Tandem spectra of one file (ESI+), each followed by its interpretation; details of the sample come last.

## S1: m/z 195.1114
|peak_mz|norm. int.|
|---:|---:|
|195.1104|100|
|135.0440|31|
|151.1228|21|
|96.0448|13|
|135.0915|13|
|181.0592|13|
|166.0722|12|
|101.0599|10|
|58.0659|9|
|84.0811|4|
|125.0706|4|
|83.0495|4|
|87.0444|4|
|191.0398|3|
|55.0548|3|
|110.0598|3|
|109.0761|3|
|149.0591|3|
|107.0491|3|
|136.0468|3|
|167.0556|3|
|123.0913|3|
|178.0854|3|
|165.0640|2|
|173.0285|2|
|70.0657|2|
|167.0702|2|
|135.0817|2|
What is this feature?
Neutral losses: CO2 to 151.1228, C2H4O2 to 135.0915. Small ions: 166.0722 C6H8N5O+, 151.1228 C9H15N2+, 135.0915 C8H11N2+, 125.0706 C6H9N2O+, 123.0913 C7H11N2+, 110.0598 C6H8NO+, 109.0761 C6H9N2+, 107.0491 C7H7O+, 101.0599 C5H9O2+, 96.0448 C5H6NO+, 87.0444 C4H7O2+, 84.0811 C5H10N+, 83.0495 C5H7O+, 70.0657 C4H8N+, 55.0548 C4H7+. Retention 28 s.

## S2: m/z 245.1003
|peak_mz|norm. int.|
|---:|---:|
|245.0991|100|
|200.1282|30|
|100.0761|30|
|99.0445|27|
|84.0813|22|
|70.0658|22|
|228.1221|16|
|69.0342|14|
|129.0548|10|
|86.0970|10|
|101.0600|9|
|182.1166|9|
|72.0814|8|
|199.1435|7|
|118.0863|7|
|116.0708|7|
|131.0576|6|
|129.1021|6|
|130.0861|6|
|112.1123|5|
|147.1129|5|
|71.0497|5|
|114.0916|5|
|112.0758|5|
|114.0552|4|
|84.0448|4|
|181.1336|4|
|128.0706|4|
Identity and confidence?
Small ions: 129.1021 C6H13N2O+, 129.0548 C6H9O3+, 128.0706 C6H10NO2+, 116.0708 C5H10NO2+, 114.0916 C6H12NO+, 114.0552 C5H8NO2+, 112.0758 C6H10NO+, 101.0600 C5H9O2+, 100.0761 C5H10NO+, 86.0970 C5H12N+, 84.0813 C5H10N+, 84.0448 C4H6NO+, 72.0814 C4H10N+, 71.0497 C4H7O+, 70.0658 C4H8N+, 69.0342 C4H5O+. Often a marker: 86.0970 (leucine or isoleucine immonium), 84.0813 (lysine or pipecolate immonium), 70.0658 (proline immonium); isomers are possible. Retention 29 s.

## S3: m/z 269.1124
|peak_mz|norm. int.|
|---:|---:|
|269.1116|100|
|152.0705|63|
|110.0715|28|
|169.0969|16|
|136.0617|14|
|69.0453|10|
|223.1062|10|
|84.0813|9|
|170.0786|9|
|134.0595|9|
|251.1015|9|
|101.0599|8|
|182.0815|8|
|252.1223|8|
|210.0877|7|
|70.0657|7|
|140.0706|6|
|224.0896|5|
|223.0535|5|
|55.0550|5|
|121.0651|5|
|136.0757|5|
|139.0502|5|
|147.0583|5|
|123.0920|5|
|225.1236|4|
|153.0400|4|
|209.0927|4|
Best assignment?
Neutral losses: H2O to 251.1015, CH2O2 to 223.1062. Small ions: 152.0705 C8H10NO2+, 140.0706 C7H10NO2+, 139.0502 C6H7N2O2+, 136.0757 C8H10NO+, 136.0617 C5H6N5+, 123.0920 C7H11N2+, 121.0651 C8H9O+, 110.0715 C5H8N3+, 101.0599 C5H9O2+, 84.0813 C5H10N+, 70.0657 C4H8N+, 69.0453 C3H5N2+. Often a marker: 136.0617 (protonated adenine), 110.0715 (histidine immonium); isomers are possible. Retention 29 s.

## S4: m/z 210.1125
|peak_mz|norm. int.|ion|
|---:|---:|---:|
|210.1120|100|C11H16NO3+ (precursor)|
|182.0671|79||
|110.0602|77|C6H8NO+ (C5H8O2 lost)|
|101.0600|40|C5H9O2+ (C6H7NO lost)|
|164.1067|23|C10H14NO+ (CH2O2 lost)|
|55.0550|22|C4H7+ (C7H9NO3 lost)|
|87.0445|18|C4H7O2+ (C7H9NO lost)|
|154.0724|18||
|83.0496|14|C5H7O+ (C6H9NO2 lost)|
|123.0916|13||
|146.0597|12|C9H8NO+ (C2H8O2 lost)|
|164.0700|11|C9H10NO2+ (C2H6O lost)|
|192.1008|10||
|151.0860|9||
|192.0649|8||
|165.0401|7||
|84.0811|7|C5H10N+ (C6H6O3 lost)|
|109.0761|7||
|121.0647|6|C8H9O+ (C3H7NO2 lost)|
|70.0656|6|C4H8N+ (C7H8O3 lost)|
|94.0652|6|C6H8N+ (C5H8O3 lost)|
|193.1077|5||
|150.1109|5||
|152.0700|5|C8H10NO2+ (C3H6O lost)|
|166.0858|5|C9H12NO2+ (C2H4O lost)|
|150.0545|4|C8H8NO2+ (C3H8O lost)|
|59.0499|4|C3H7O+ (C8H9NO2 lost)|
|82.0656|4|C5H8N+ (C6H8O3 lost)|
What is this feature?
Likely formula C11H15NO3 ([M+H]+, ion C11H16NO3+). Retention 30 s.

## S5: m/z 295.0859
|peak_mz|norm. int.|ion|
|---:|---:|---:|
|295.0861|100|C12H15N4O3S+ (precursor)|
|123.0792|97|C6H9N3+•|
|120.0809|70|C8H10N+ (C4H5N3O3S lost)|
|84.0812|50|C5H10N+|
|114.0664|43|C4H8N3O+ (C8H7NO2S lost)|
|122.0715|29|C6H8N3+ (C6H7NO3S lost)|
|130.0863|28|C6H12NO2+ (C6H3N3OS lost)|
|126.0913|13|C7H12NO+ (C5H3N3O2S lost)|
|137.0950|13|C7H11N3+•|
|148.0602|10||
|81.0452|8|C4H5N2+|
|172.0967|7||
|60.0451|6|C2H6NO+|
|86.0969|6||
|72.0815|5|C4H10N+|
|85.0653|4|C5H9O+|
|206.1178|4||
|131.0901|4||
Which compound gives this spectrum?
Best ion formula, uncertain: C12H15N4O3S+. Retention 32 s.
Possible structures for C12H14N4O3S [M+H]+ (probability): Cc1ncc(Cn2c(C)c(CC(=O)O)sc2=O)c(N)n1 (in silico) (0.13) | not listed (0.87)

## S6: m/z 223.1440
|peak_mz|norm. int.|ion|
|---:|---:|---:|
|123.0917|100|C7H11N2+ (C5H8O2 lost)|
|223.1437|88|C12H19N2O2+ (precursor)|
|101.0600|78|C5H9O2+ (C7H10N2 lost)|
|55.0550|33|C4H7+ (C8H12N2O2 lost)|
|83.0496|19|C5H7O+ (C7H12N2O lost)|
|59.0499|6|C3H7O+ (C9H12N2O lost)|
What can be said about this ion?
Best ion formula, uncertain: C12H19N2O2+. Retention 32 s.

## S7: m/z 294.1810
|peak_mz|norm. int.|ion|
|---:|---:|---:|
|294.1809|100|C15H24N3O3+ (precursor)|
|84.0813|67|C5H10N+|
|123.0792|53|C6H9N3+•|
|114.0664|48|C4H8N3O+ (C11H16O2 lost)|
|120.0809|39|C8H10N+ (C7H14N2O3 lost)|
|130.0862|37|C6H12NO2+ (C9H12N2O lost)|
|122.0713|18|C6H8N3+ (C9H16O3 lost)|
|126.0914|17|C7H12NO+ (C8H12N2O2 lost)|
|123.0918|16|C7H11N2+ (C8H13NO3 lost)|
|137.0948|8|C7H11N3+•|
|172.0968|7|C8H14NO3+ (C7H10N2 lost)|
|129.1023|7|C6H13N2O+ (C9H11NO2 lost)|
|72.0814|7|C4H10N+|
|60.0450|6|C2H6NO+|
|148.0606|6||
|85.0652|6|C5H9O+|
|70.0658|5|C4H8N+|
|247.1073|4||
|86.0967|4|C5H12N+|
|130.0496|4|C5H8NO3+ (C10H16N2 lost)|
|136.0757|3|C8H10NO+ (C7H14N2O2 lost)|
|102.0921|3|C5H12NO+ (C10H12N2O2 lost)|
|206.1169|3|C12H16NO2+ (C3H8N2O lost)|
|84.0449|3|C4H6NO+|
|154.0861|3|C8H12NO2+ (C7H12N2O lost)|
Annotation?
Likely formula C15H23N3O3 ([M+H]+, ion C15H24N3O3+). Retention 33 s.
Possible structures for C15H23N3O3 [M+H]+ (probability): phenylalanyllysine, NCCCCC(NC(=O)C(N)Cc1ccccc1)C(=O)O (0.14) | Lysylphenylalanine, NCCCCC(N)C(=O)NC(Cc1ccccc1)C(=O)O (0.04) | not listed (0.82)

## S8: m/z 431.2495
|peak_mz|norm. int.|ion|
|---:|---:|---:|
|431.2500|100|C19H35N4O7+ (precursor)|
|112.0759|76|C6H10NO+|
|189.1234|48|C8H17N2O3+|
|84.0814|29|C5H10N+|
|129.1024|23|C6H13N2O+|
|199.1073|22|C9H15N2O3+|
|130.0862|19|C6H12NO2+|
|172.0968|15|C8H14NO3+|
|126.0911|13|C7H12NO+|
|85.0651|7|C5H9O+|
|147.1126|5|C6H15N2O2+|
|86.0969|5|C5H12N+|
|157.0965|5|C7H13N2O2+|
|110.0720|3|C5H8N3+|
|185.2377|3||
|70.0656|3|C4H8N+|
Which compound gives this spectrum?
Best ion formula, uncertain: C19H35N4O7+. This spectrum alone may not be enough to confirm it. Retention 33 s.

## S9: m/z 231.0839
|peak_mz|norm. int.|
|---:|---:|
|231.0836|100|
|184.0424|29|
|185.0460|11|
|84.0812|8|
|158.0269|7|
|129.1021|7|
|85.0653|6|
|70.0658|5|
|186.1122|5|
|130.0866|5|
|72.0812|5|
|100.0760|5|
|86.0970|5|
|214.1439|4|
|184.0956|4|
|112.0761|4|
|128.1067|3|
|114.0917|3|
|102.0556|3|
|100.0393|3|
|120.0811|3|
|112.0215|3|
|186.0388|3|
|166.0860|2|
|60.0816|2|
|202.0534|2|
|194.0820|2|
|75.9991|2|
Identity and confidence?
Small ions: 112.0761 C6H10NO+, 102.0556 C4H8NO2+, 100.0760 C5H10NO+, 100.0393 C4H6NO2+, 85.0653 C5H9O+, 84.0812 C5H10N+, 72.0812 C4H10N+. Often a marker: 84.0812 (lysine or pipecolate immonium); isomers are possible. Retention 33 s.

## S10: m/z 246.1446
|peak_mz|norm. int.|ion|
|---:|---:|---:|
|212.0917|100||
|166.0861|95|C9H12NO2+ (CH8N2O2 lost)|
|141.1022|71|C7H13N2O+ (C3H7NO3 lost)|
|187.1077|67|C8H15N2O3+ (C2H5NO lost)|
|87.0559|61|C3H7N2O+ (C7H13NO3 lost)|
|86.0969|56|C5H12N+ (C5H8N2O4 lost)|
|229.1172|39||
|69.0705|35|C5H9+ (C5H11N3O4 lost)|
|132.1016|30|C6H14NO2+ (C4H6N2O2 lost)|
|72.0814|27|C4H10N+ (C6H10N2O4 lost)|
|84.0813|25|C5H10N+ (C5H10N2O4 lost)|
|200.1280|25||
|110.0239|24|C5H4NO2+ (C5H16N2O2 lost)|
|116.0707|23|C5H10NO2+ (C5H10N2O2 lost)|
|70.0658|13|C4H8N+ (C6H12N2O4 lost)|
|200.1418|13||
|104.0533|13||
|228.1226|12||
|147.1129|12|C6H15N2O2+ (C4H5NO2 lost)|
|100.0761|12|C5H10NO+ (C5H10N2O3 lost)|
|99.0445|12|C5H7O2+ (C5H13N3O2 lost)|
|129.1021|12|C6H13N2O+ (C4H7NO3 lost)|
|88.0399|12|C3H6NO2+ (C7H14N2O2 lost)|
|98.0241|11|C4H4NO2+ (C6H16N2O2 lost)|
|111.0265|11||
|183.1125|11|C9H15N2O2+ (CH5NO2 lost)|
|132.0113|10||
|113.1076|10|C6H13N2+ (C4H7NO4 lost)|
Which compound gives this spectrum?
Likely formula C10H19N3O4 ([M+H]+, ion C10H20N3O4+). Likely class: Carboxylic acids and derivatives. Retention 33 s.
Possible structures for C10H19N3O4 [M+H]+ (probability): Asparaginyl-Isoleucine, CCC(C)C(NC(=O)C(N)CC(N)=O)C(=O)O (0.18) | Asn-Leu, CC(C)CC(NC(=O)C(N)CC(N)=O)C(=O)O (0.04) | not listed (0.78)

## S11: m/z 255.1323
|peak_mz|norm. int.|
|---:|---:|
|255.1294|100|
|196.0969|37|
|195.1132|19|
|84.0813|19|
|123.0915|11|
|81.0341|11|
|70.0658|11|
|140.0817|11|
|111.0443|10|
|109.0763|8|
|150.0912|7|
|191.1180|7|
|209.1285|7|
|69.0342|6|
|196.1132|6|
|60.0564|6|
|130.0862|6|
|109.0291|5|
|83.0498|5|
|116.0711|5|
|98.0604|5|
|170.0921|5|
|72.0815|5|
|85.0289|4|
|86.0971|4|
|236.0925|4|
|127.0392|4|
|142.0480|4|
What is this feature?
Neutral losses: C5H8O4 to 123.0915. Small ions: 150.0912 C9H12NO+, 130.0862 C6H12NO2+, 127.0392 C6H7O3+, 123.0915 C7H11N2+, 116.0711 C5H10NO2+, 111.0443 C6H7O2+, 109.0763 C6H9N2+, 98.0604 C5H8NO+, 86.0971 C5H12N+, 85.0289 C4H5O2+, 84.0813 C5H10N+, 83.0498 C5H7O+, 72.0815 C4H10N+, 70.0658 C4H8N+. Often a marker: 84.0813 (lysine or pipecolate immonium), 70.0658 (proline immonium); isomers are possible. Retention 34 s.

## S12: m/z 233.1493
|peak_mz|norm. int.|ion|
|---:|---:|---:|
|74.0607|100|C3H8NO+ (C7H13NO3 lost)|
|132.1019|29|C6H14NO2+ (C4H7NO2 lost)|
|187.1440|19|C9H19N2O2+ (CH2O2 lost)|
|86.0969|18|C5H12N+ (C5H9NO4 lost)|
|233.1489|11|C10H21N2O4+ (precursor)|
|56.0503|10|C3H6N+ (C7H15NO4 lost)|
Best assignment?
Likely formula C10H20N2O4 ([M+H]+, ion C10H21N2O4+). Retention 34 s.
Possible structures for C10H20N2O4 [M+H]+ (probability): Threonylleucine, CC(C)CC(NC(=O)C(N)C(C)O)C(=O)O (0.30) | Thr-Ile, CCC(C)C(NC(=O)C(N)C(C)O)C(=O)O (0.10) | not listed (0.60)

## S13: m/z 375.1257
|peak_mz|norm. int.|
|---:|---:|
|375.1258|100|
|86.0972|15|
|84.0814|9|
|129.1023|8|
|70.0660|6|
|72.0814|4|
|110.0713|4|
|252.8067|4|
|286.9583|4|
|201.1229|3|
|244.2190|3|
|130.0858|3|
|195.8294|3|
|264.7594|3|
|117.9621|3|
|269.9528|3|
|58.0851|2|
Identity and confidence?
Small ions: 129.1023 C6H13N2O+, 110.0713 C5H8N3+, 84.0814 C5H10N+, 72.0814 C4H10N+. Often a marker: 110.0713 (histidine immonium), 84.0814 (lysine or pipecolate immonium); isomers are possible. Retention 34 s.

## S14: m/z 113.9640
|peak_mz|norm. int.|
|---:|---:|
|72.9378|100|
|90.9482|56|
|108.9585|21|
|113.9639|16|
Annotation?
Reads as iron adduct ion (FeC2H4NO+). Retention 35 s.

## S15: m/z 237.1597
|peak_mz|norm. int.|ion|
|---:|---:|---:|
|220.1331|100|C13H18NO2+ (NH3 lost)|
|72.0814|61|C4H10N+ (C9H11NO2 lost)|
|237.1595|49|C13H21N2O2+ (precursor)|
|107.0494|41|C7H7O+ (C6H14N2O lost)|
|120.0809|31|C8H10N+ (C5H11NO2 lost)|
|149.0597|17|C9H9O2+ (C4H12N2 lost)|
|221.1359|7||
|218.0556|5||
|123.0556|4|C6H7N2O+ (C7H14O lost)|
|192.1021|4|C11H14NO2+ (C2H7N lost)|
What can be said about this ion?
[M+H]+ of C13H20N2O2; best candidate, uncertain: N-(4-aminobutyl)-3-(4-hydroxyphenyl)propanimidic acid, NCCCCNC(=O)CCc1ccc(O)cc1. Retention 35 s.
Possible structures for C13H20N2O2 [M+H]+ (probability): N-(4-aminobutyl)-3-(4-hydroxyphenyl)propanimidic acid, NCCCCNC(=O)CCc1ccc(O)cc1 (0.62) | N-(4-aminobutyl)-3-(2-hydroxyphenyl)propanamide, NCCCCNC(=O)CCc1ccccc1O (0.04) | not listed (0.34)

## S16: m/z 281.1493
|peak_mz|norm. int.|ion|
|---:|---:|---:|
|72.0814|100|C4H10N+|
|136.0757|66|C8H10NO+ (C6H11NO3 lost)|
|281.1495|29|C14H21N2O4+ (precursor)|
|182.0811|17|C9H12NO3+ (C5H9NO lost)|
|234.1123|13|C13H16NO3+ (CH5NO lost)|
|120.0811|10|C8H10N+ (C6H11NO4 lost)|
|55.0550|8|C4H7+|
|262.1072|8||
|84.0812|7|C5H10N+ (C9H11NO4 lost)|
|181.0973|6|C9H13N2O2+ (C5H8O2 lost)|
|165.0544|5|C9H9O3+ (C5H12N2O lost)|
|264.1229|4|C14H18NO4+ (NH3 lost)|
|70.0659|4|C4H8N+|
|91.0549|4|C7H7+ (C7H14N2O4 lost)|
Identity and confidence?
Tentatively Val-Tyr, CC(C)C(N)C(=O)NC(Cc1ccc(O)cc1)C(=O)O or a related isomer (C14H20N2O4, [M+H]+). Retention 36 s.
Possible structures for C14H20N2O4 [M+H]+ (probability): Val-Tyr, CC(C)C(N)C(=O)NC(Cc1ccc(O)cc1)C(=O)O (0.54) | not listed (0.46)

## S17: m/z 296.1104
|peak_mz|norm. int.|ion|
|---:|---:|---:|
|296.1108|100|C12H19NNaO6+ (precursor)|
|123.0790|21|C6H12NaO+ (C6H7NO5 lost)|
|84.0814|19|C5H10N+|
|120.0810|15|C8H10N+ (C4H9NaO6 lost)|
|130.0865|12|C6H12NO2+ (C6H7NaO4 lost)|
|122.0715|11||
|86.0971|9|C5H12N+|
|137.0945|7|C7H14NaO+ (C5H5NO5 lost)|
|129.1024|6||
|139.0499|6||
|81.0453|5||
|72.0813|4|C4H10N+|
|237.1237|4||
|270.8302|4||
|70.0657|4|C4H8N+|
|77.0377|3|C6H5+|
What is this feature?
Best ion formula, uncertain: C12H19NNaO6+. Another ion of the same compound would help confirm this. Retention 36 s.

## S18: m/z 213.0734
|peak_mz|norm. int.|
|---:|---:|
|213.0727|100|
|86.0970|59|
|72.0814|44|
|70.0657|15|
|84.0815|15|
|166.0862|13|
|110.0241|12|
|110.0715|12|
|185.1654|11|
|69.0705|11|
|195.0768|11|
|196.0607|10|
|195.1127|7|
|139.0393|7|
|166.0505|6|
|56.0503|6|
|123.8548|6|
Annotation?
Small ions: 139.0393 C7H7O3+, 110.0715 C5H8N3+, 70.0657 C4H8N+, 69.0705 C5H9+. Often a marker: 110.0715 (histidine immonium), 70.0657 (proline immonium); isomers are possible. Retention 36 s.

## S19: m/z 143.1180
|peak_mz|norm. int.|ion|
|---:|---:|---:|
|86.0969|100|C5H12N+ (C2H3NO lost)|
|120.0239|14||
|84.9602|14||
|98.0607|7|C5H8NO+ (C2H7N lost)|
|56.9656|7||
What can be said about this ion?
Likely formula C7H14N2O ([M+H]+, ion C7H15N2O+). Retention 37 s.

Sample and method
Sample origin: Rattus norvegicus
Instrument: Q Exactive
Run details: treatment: prebiotic diet (GOS and polydextrose); method: C18 reverse phase, positive mode, Q Exactive; strain: Sprague Dawley; material: feces; extract: methanol-water methanol-water (1:1); latitude and longitude as deposited: 42.06 N, 87.67 W; time: time point 2
Study: ONR Primary - Stool and Plasma
